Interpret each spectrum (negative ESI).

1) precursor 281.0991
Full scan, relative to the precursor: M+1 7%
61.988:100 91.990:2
Best ion formula, uncertain: C9H17N2O8-. It comes off at 1.7 min. Collision energy 53.

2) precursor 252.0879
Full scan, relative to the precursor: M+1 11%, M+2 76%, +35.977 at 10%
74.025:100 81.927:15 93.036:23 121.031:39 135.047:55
Ion C12H14NO5-, likely [M-H]- of C12H15NO5; structure open. It comes off at 1.7 min. Collision energy 53.

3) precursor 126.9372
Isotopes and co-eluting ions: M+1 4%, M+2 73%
50.334:6 51.549:7 58.713:8 60.459:7 79.017:8 82.947:100[CHCl2- (loss of CO2)] 88.235:9 89.773:9 91.990:22
Best ion formula, uncertain: C2HCl2O2-. It comes off at 1.7 min. Collision energy 53.
Possible structures for C2H2Cl2O2 [M-H]- (probability): Dichloroacetic acid, O=C(O)C(Cl)Cl (12%) | 2,2-dichloroethene-1,1-diol, OC(O)=C(Cl)Cl (4%) | none of these (84%)

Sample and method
Source: Mus musculus
Acquired on: Thermo Q Exactive Orbitrap
Preparation in this study: Duodenal content extracted with acetone/acetonitrile/methanol with amino acid internal standards; HILIC (ZIC-HILIC) LC-MS/MS on Q Exactive Orbitrap, polarity switching, data-dependent MS2; QC-based normalization.
This injection: treatment: vehicle (saline); time: 4 h after injection; material: duodenum intestinal content; sample source: Intestinal content; chromatography: HILIC; Merck SeQuant ZIC-HILIC (150 x 2.1 mm, 5 µm)
Project: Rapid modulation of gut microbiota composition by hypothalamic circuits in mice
